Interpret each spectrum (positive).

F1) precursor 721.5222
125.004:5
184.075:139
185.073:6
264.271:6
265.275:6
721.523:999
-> Ion formula probably C41H74N2O6P+. A better scan would help confirm this. Eluted at 8.4 min.

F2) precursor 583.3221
95.085:42 (C7H11+)
98.983:210 (H4O4P+)
109.032:43
123.110:44
155.009:999 (C3H8O5P+)
243.032:52
267.266:84 (C18H35O+)
317.068:60
341.303:342 (C21H41O3+)
342.305:136
-> Likely the lipid LPI 18:0 (C27H53O12P, [M+H-H2O]+). Eluted at 6.6 min.

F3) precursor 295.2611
95.085:999 (C7H11+)
105.068:447 (C8H9+)
107.085:547 (C8H11+)
109.100:895 (C8H13+)
119.085:354 (C9H11+)
133.102:862 (C10H13+)
147.115:522 (C11H15+)
149.132:385 (C11H17+)
161.134:448 (C12H17+)
245.224:600 (C18H29+ (CH6O2 lost))
-> Tentatively the lipid FA 18:2 methyl ester (C19H34O2, [M+H]+). Eluted at 8.0 min.

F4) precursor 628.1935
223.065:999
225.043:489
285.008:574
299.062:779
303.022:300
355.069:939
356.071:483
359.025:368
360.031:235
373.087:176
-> Likely siloxane background ion. Eluted at 8.1 min.

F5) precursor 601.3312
98.983:70 (H4O4P+)
155.010:189 (C3H8O5P+)
173.019:44 (C3H10O6P+)
261.042:56
261.219:31
267.268:42 (C18H35O+)
305.244:39
335.071:26
341.301:999 (C21H41O3+)
342.306:265
-> Likely the lipid LPI 18:0 (C27H53O12P, [M+H]+). Eluted at 6.6 min.

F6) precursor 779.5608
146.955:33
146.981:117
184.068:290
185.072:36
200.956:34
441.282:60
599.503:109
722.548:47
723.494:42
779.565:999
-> Losses from the precursor: C4H8 to 723.494, C6H12O6 to 599.503. Formula: undetermined. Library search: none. Eluted at 8.6 min.

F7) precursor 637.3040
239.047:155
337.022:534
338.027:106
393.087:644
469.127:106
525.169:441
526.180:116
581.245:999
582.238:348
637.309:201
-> Losses from the precursor: C4H8 to 581.245. Formula: undetermined. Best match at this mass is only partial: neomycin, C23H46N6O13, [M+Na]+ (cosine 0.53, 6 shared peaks). Eluted at 7.5 min.

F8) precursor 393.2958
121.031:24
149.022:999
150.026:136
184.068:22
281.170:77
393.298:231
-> C22H42NaO4+; most likely C22H42O4 as [M+Na]+. No structure assigned. Eluted at 8.1 min.

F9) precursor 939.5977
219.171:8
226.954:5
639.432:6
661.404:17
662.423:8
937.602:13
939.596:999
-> Tentatively CC(C)(C)c1cc(CCC(=O)OCC(CO)(COC(=O)CCc2cc(C(C)(C)C)c(O)c(C(C)(C)C)c2)COC(=O)CCc2cc(C(C)(C)C)c(O)c(C(C)(C)C)c2)cc(C(C)(C)C)c1O (C56H84O10, [M+Na]+). Eluted at 8.6 min.
Possible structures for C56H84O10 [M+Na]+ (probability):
- CC(C)(C)c1cc(CCC(=O)OCC(CO)(COC(=O)CCc2cc(C(C)(C)C)c(O)c(C(C)(C)C)c2)COC(=O)CCc2cc(C(C)(C)C)c(O)c(C(C)(C)C)c2)cc(C(C)(C)C)c1O (66%)
- none of these (34%)

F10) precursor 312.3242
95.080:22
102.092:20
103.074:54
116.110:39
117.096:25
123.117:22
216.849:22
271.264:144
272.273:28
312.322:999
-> Ion formula probably C20H42NO+. A better scan would help confirm this. Eluted at 8.3 min.

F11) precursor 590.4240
121.064:448 (C8H9O+)
133.085:553
147.080:309 (C10H11O+)
165.091:473 (C10H13O2+)
177.110:269
209.114:198
247.204:999 (C17H27O+)
248.206:204
291.231:975 (C19H31O2+)
447.259:138 (C22H39O9+)
-> Tentatively CCCCCCCCCc1ccc(OCCOCCOCCOCCOCCOCCOCCOCCO)cc1 (C31H56O9, [M+NH4]+). A better scan would help confirm this. Eluted at 6.5 min.
Possible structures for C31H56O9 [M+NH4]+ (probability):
- CCCCCCCCCc1ccc(OCCOCCOCCOCCOCCOCCOCCOCCO)cc1 (57%)
- none of these (43%)

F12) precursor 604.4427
121.065:303 (C8H9O+)
133.085:253
147.083:238
155.008:197
165.093:349
177.115:291
261.220:379 (C18H29O+)
305.244:486 (C20H33O2+)
341.304:999 (C21H41O3+)
342.308:554
-> Ion formula probably C32H62NO9+. A better scan would help confirm this. Eluted at 6.7 min.

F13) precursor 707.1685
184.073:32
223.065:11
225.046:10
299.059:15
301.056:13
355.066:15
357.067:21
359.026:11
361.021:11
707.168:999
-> Likely siloxane background ion. A better scan would help confirm this. Eluted at 8.5 min.

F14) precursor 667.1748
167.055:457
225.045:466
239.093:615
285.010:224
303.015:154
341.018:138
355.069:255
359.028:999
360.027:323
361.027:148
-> Likely siloxane background ion. Eluted at 8.5 min.

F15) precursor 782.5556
146.982:301
184.071:999
464.273:55
486.253:79 (C22H42NNaO7P+)
577.525:89
599.500:166
723.506:141
779.490:77
779.562:429
780.570:203
-> Ion formula probably C42H82NNaO8P+. A better scan would help confirm this. Eluted at 8.5 min.

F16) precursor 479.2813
135.116:254 (C10H15+)
161.097:306 (C11H13O+)
175.111:344 (C12H15O+)
310.311:966
341.297:339
343.191:444
381.312:999 (C27H41O+ (H2O4S lost))
382.321:250
399.322:319 (C27H43O2+ (SO3 lost))
479.284:532 (C27H43O5S+ (precursor))
-> Ion formula probably C27H43O5S+. Eluted at 6.6 min.
Possible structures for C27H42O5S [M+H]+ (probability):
- CC(CCCC(C)C1CCC2C3C=CC4=CC(=O)CCC4(C)C3CCC12C)COS(=O)(=O)O (in silico) (11%)
- none of these (89%)

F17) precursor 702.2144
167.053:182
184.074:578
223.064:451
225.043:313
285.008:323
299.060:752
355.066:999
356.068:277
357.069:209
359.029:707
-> Likely siloxane background ion. Eluted at 8.5 min.

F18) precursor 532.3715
104.107:226 (C5H14NO+)
109.102:21
146.982:120 (C2H5NaO4P+)
176.991:56 (C3H7NaO5P+)
195.001:108 (C3H9NaO6P+)
339.286:69
340.297:30
473.298:999 (C23H47NaO6P+ (C3H9N lost))
474.302:248
532.367:80 (C26H56NNaO6P+ (precursor))
-> Tentatively the lipid LPC O-18:0 (C26H56NO6P, [M+Na]+). Eluted at 6.6 min.

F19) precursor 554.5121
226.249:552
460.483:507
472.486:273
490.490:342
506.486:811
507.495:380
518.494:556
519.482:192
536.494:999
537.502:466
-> Ion formula probably C34H68NO4+. A better scan would help confirm this. Eluted at 8.2 min.

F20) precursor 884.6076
305.975:27
365.110:27
413.269:49
414.259:28
495.298:179
496.304:44
497.287:16
722.560:66
723.560:48 (C39H79O11+)
884.607:999 (C46H87NNaO13+ (precursor))
-> Ion formula probably C46H87NNaO13+. Eluted at 8.2 min.

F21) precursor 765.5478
184.071:193 (C5H15NO4P+)
184.882:9
185.079:33 (C9H13O4+)
186.075:10
200.952:6
464.278:7
625.469:6
625.536:7
761.586:6
765.547:999 (C43H78N2O7P+ (precursor))
-> Tentatively the lipid SM 38:6;O3 (C43H77N2O7P, [M+H]+). A better scan would help confirm this. Eluted at 8.4 min.

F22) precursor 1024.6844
252.270:144 (C17H34N+)
264.203:100
264.268:999 (C18H34N+)
265.268:124
282.280:145 (C18H36NO+)
502.481:95 (C30H64NO4+)
503.493:79
520.505:620
521.513:293
1006.640:107
-> [M+H]+ of C52H97NO18; a weak lead is iGb3Cer d18:1/16:0, CCCCCCCCCCCCCC=CC(O)C(COC1OC(CO)C(OC2OC(CO)C(O)C(OC3OC(CO)C(O)C(O)C3O)C2O)C(O)C1O)NC(=O)CCCCCCCCCCCCCCC or something close to it. Class: Sphingolipids. Eluted at 8.1 min.
Possible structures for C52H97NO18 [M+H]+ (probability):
- CCCCCCCCCCCCCC=CC(O)C(COC1OC(CO)C(OC2OC(CO)C(OC3OC(CO)C(O)C(O)C3O)C(O)C2O)C(O)C1O)NC(=O)CCCCCCCCCCCCCCC (20%)
- iGb3Cer d18:1/16:0, CCCCCCCCCCCCCC=CC(O)C(COC1OC(CO)C(OC2OC(CO)C(O)C(OC3OC(CO)C(O)C(O)C3O)C2O)C(O)C1O)NC(=O)CCCCCCCCCCCCCCC (10%)
- CCCCCCCCCCCCCC=CC(O)C(COC1OC(COC2OC(COC3OC(CO)C(O)C(O)C3O)C(O)C(O)C2O)C(O)C(O)C1O)NC(=O)CCCCCCCCCCCCCCC (6%)
- none of these (64%)

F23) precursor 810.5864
125.000:25
146.981:45 (C2H5NaO4P+)
184.073:999
185.075:55
810.577:169
-> Ion formula probably C44H86NNaO8P+. A better scan would help confirm this. Eluted at 8.3 min.

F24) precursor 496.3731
98.983:91 (H4O4P+)
104.106:126 (C5H14NO+)
125.001:95 (C2H6O4P+)
165.062:44
173.023:39
184.073:999 (C5H15NO4P+)
185.079:103
313.275:79 (C19H37O3+)
453.340:41
480.278:33
-> Ion formula probably C25H55NO6P+. Class: Glycerophospholipids. Eluted at 7.0 min.

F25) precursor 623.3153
265.009:416
283.018:999
341.305:719 (C21H41O3+)
443.251:585 (C21H41NaO6P+)
461.266:245
475.990:323
477.988:418
540.001:925
558.015:268
623.317:835 (C27H53NaO12P+ (precursor))
-> Tentatively the lipid LPI 18:0 (C27H53O12P, [M+Na]+). Eluted at 6.6 min.

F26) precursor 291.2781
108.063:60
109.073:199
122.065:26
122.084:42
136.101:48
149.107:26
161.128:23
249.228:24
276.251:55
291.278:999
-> Ion formula probably C19H35N2+. A better scan would help confirm this. Eluted at 8.2 min.

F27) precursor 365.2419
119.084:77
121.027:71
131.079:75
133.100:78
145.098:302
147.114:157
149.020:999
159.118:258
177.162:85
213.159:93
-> Small ions: 131.079 C5H11N2O2+. Formula: undetermined. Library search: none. Eluted at 7.8 min.

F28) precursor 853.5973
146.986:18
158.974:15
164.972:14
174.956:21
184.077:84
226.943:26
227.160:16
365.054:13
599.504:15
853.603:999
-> Ion formula probably C47H86N2O9P+. Eluted at 8.3 min.

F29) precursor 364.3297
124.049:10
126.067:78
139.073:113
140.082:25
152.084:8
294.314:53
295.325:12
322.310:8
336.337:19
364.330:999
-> Losses from the precursor: CO to 336.337. Formula candidates: C22H42N3O+ (score 0.57, explains 76%). The first would be C22H41N3O as [M+H]+. Under C22H42N3O+: peaks explained: 336.337 C21H42N3+, 322.310 C21H40NO+, 294.314 C20H40N+, 140.082 C6H10N3O+, 126.067 C5H8N3O+, 124.049 C5H6N3O+. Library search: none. Eluted at 6.6 min.

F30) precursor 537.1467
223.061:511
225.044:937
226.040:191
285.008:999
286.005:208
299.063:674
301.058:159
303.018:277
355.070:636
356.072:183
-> Likely siloxane background ion. Eluted at 7.6 min.

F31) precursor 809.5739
146.980:30
184.072:999 (C5H15NO4P+)
185.077:59
809.574:490 (C45H82N2O8P+ (precursor))
-> Ion formula probably C45H82N2O8P+. A better scan would help confirm this. Eluted at 8.3 min.

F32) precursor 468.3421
98.983:41 (H4O4P+)
155.010:54 (C3H8O5P+)
294.313:999 (C20H40N+)
295.317:295
296.320:38
312.324:195 (C20H42NO+)
313.325:72
392.289:48 (C20H43NO4P+ (C3H8O2 lost))
465.306:29
466.327:48
-> Likely the lipid LPE O-18:0 (C23H50NO6P, [M+H]+). Eluted at 6.5 min.

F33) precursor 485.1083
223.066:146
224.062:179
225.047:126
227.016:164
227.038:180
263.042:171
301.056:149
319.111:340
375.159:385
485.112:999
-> Ion formula probably C23H21F3N2NaO3S+. This ion alone may not settle the call. Eluted at 7.1 min.

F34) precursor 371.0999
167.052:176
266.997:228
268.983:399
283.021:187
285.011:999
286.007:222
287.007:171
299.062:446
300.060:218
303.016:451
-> Likely siloxane background ion. Eluted at 7.6 min.

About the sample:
Source given for the study: animalia
Instrument: maXis
Preparation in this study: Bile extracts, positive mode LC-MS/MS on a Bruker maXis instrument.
Method: positive mode LC-MS/MS, maXis
Material: bile
Dataset: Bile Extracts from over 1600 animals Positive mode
